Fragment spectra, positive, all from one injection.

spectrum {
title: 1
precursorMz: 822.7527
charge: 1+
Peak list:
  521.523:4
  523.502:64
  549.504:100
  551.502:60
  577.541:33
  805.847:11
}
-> Tentative composition C51H100NO6+. Observed at 27.9 min.

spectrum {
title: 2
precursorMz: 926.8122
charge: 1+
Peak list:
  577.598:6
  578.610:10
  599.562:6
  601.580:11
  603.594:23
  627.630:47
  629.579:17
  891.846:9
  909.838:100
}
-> Ion formula C59H108NO6+; adduct and structure open. This scan alone may not settle the call. Much of the strong signal is not assigned to this ion. Observed at 27.9 min.

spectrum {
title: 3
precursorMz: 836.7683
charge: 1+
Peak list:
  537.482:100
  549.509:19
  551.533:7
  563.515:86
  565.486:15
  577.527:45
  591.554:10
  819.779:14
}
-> Tentative composition C52H102NO6+. This scan alone may not settle the call. Observed at 27.9 min.

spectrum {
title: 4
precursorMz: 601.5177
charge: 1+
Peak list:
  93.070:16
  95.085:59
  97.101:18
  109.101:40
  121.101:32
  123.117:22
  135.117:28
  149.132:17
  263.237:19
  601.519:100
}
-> Likely formula C39H70O5 ([M+H-H2O]+, ion C39H69O4+). Estimated probability 0.85. Observed at 27.9 min.

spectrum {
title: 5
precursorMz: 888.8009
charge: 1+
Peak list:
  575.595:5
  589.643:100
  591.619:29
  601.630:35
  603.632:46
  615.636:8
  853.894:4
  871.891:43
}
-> Tentative composition C56H106NO6+. Observed at 28.0 min.

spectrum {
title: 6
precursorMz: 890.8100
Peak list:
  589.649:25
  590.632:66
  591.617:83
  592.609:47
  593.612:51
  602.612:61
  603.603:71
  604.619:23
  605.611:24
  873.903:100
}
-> Tentative composition C56H106NO6+. What was isolated is the M+2 isotope of that ion. Observed at 28.0 min.

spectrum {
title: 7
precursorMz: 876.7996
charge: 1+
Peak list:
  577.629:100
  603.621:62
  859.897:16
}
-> Tentative composition C55H106NO6+. Observed at 28.1 min.

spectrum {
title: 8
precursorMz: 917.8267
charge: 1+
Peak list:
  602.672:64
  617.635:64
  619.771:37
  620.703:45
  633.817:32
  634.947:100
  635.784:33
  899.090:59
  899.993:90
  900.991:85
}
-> Tentative composition C57H109N2O6+. This scan alone may not settle the call. Observed at 28.2 min.

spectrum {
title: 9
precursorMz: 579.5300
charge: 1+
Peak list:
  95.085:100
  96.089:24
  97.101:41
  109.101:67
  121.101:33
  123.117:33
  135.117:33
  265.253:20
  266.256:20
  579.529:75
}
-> Fragments with one fitting formula: 135.117 C10H15+, 123.117 C9H15+, 109.101 C8H13+, 97.101 C7H13+, 95.085 C7H11+. No formula scored well. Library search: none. Observed at 28.3 min.

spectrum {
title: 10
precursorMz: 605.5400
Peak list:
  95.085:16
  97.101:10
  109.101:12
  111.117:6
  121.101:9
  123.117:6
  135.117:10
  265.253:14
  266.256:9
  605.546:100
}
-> Fragments with one fitting formula: 135.117 C10H15+, 121.101 C9H13+, 109.101 C8H13+, 97.101 C7H13+, 95.085 C7H11+. Candidate ion formulas, none certain: C41H69N2O+, score 0.14. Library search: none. Observed at 28.3 min.

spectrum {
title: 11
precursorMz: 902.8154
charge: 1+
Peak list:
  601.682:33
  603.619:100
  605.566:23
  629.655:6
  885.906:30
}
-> Tentative composition C57H108NO6+. This scan alone may not settle the call. Observed at 28.3 min.

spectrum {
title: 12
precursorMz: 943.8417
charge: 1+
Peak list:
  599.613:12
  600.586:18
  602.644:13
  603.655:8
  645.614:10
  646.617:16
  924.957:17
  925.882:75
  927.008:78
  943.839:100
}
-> Tentative composition C59H111N2O6+. Another ion of the same compound would help confirm this. Observed at 28.3 min.

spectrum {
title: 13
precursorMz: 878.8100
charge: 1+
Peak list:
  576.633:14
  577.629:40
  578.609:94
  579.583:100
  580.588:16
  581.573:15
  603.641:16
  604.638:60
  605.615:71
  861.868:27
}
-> Tentative composition C55H106NO6+. What was isolated is the M+2 isotope of that ion. Observed at 28.3 min.

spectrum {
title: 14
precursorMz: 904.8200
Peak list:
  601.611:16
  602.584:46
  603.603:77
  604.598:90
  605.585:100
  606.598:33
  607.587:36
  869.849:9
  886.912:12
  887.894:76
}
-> Tentative composition C57H108NO6+. What was isolated is the M+2 isotope of that ion. Observed at 28.4 min.

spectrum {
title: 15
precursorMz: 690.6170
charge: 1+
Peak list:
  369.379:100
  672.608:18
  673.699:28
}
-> Neutral losses: H2O to 672.608. Tentative composition C47H80NO2+. Much of the strong signal is not assigned to this ion. Observed at 28.4 min.

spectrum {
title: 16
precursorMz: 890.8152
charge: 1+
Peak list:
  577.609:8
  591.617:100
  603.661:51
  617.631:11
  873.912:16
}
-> Tentative composition C56H108NO6+. Observed at 28.4 min.

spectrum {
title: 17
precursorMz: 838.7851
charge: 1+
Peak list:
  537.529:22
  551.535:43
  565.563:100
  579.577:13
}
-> Ion formula C52H104NO6+; adduct and structure open. Observed at 28.4 min.

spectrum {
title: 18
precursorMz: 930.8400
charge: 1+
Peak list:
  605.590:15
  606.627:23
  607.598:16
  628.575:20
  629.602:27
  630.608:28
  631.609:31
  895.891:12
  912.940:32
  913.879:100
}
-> Tentative composition C59H110NO6+. What was isolated is the M+2 isotope of that ion. Observed at 28.4 min.

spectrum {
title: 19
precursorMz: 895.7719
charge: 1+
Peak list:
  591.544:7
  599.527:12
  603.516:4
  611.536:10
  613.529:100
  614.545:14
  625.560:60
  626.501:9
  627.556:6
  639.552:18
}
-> Ion formula C56H104NaO6+; adduct and structure open. This scan alone may not settle the call. Observed at 28.5 min.

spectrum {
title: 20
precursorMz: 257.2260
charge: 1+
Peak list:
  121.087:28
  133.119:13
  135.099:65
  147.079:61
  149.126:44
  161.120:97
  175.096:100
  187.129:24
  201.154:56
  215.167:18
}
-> Ion formula C19H29+; adduct and structure open. This scan alone may not settle the call. Much of the strong signal is not assigned to this ion. Observed at 28.6 min.

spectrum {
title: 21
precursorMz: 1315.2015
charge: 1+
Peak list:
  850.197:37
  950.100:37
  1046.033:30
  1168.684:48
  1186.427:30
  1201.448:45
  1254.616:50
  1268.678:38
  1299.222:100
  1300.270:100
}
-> Ion formula C90H156NO4+; adduct and structure open. Another ion of the same compound would help confirm this. Much of the strong signal is not assigned to this ion. Observed at 28.6 min.

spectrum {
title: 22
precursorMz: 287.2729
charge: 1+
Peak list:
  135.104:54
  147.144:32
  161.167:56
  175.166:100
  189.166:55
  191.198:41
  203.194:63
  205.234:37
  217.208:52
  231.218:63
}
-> Ion formula C21H35+; adduct and structure open. This scan alone may not settle the call. Much of the strong signal is not assigned to this ion. Observed at 28.6 min.

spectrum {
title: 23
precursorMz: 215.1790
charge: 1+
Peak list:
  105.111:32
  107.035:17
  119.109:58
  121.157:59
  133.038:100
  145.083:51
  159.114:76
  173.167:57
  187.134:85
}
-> Neutral losses: C2H2O to 173.167. No formula scored well. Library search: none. Observed at 28.6 min.

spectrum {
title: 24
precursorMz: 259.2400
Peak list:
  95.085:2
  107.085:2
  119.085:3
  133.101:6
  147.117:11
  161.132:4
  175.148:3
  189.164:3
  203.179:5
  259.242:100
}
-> Fragments with one fitting formula: 161.132 C12H17+, 119.085 C9H11+, 107.085 C8H11+, 95.085 C7H11+. No formula scored well. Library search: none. Observed at 28.6 min.

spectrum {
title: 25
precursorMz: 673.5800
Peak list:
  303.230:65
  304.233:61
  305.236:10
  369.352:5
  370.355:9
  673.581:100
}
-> Ion formula C45H76NaO2+; adduct and structure open. What was isolated is the M+2 isotope of that ion. Observed at 28.7 min.

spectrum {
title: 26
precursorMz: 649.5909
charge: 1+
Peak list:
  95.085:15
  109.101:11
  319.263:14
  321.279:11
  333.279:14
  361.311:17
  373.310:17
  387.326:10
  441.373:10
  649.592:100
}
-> Tentative composition C45H77O2+. Estimated probability 0.77. Observed at 28.7 min.

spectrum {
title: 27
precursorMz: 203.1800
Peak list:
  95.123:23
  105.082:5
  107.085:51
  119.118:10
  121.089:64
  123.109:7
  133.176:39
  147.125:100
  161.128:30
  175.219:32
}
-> Tentative composition C15H23+. This scan alone may not settle the call. Much of the strong signal is not assigned to this ion. Observed at 28.7 min.

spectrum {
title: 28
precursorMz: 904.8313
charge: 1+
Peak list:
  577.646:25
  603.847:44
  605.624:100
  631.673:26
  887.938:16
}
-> Likely formula C57H106O6 ([M+NH4]+, ion C57H110NO6+). Estimated probability 0.84. Observed at 28.7 min.

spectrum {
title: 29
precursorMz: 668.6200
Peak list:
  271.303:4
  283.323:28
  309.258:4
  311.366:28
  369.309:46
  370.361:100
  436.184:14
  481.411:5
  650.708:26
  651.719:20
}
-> Tentative composition C41H82NO5+. This scan alone may not settle the call. Much of the strong signal is not assigned to this ion. Observed at 28.7 min.

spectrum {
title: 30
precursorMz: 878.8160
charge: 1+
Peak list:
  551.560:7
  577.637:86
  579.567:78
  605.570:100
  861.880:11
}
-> Tentative composition C55H108NO6+. Observed at 28.8 min.

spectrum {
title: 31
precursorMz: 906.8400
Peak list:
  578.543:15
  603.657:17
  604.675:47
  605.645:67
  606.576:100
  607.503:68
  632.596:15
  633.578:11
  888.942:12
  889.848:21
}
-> Tentative composition C57H110NO6+. What was isolated is the M+2 isotope of that ion. Observed at 28.8 min.

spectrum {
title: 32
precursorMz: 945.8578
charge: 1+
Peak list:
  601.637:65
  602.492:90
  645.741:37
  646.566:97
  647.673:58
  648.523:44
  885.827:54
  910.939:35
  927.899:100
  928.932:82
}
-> Ion formula C59H113N2O6+; adduct and structure open. Another ion of the same compound would help confirm this. Observed at 28.8 min.

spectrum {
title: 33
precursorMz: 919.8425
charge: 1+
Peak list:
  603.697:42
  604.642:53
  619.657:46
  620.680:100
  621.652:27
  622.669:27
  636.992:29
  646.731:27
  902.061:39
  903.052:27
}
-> Tentative composition C57H111N2O6+. Another ion of the same compound would help confirm this. Observed at 28.8 min.

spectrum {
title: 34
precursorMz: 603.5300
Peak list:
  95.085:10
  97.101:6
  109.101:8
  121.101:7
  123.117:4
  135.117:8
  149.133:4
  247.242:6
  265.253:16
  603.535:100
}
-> Fragments with one fitting formula: 135.117 C10H15+, 121.101 C9H13+, 109.101 C8H13+, 97.101 C7H13+, 95.085 C7H11+. No formula scored well. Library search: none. Observed at 28.9 min.

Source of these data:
MS platform: LTQ Velos ETD
Method: LC-MS/MS lipidomics, positive mode
Run type: pooled QC
Project: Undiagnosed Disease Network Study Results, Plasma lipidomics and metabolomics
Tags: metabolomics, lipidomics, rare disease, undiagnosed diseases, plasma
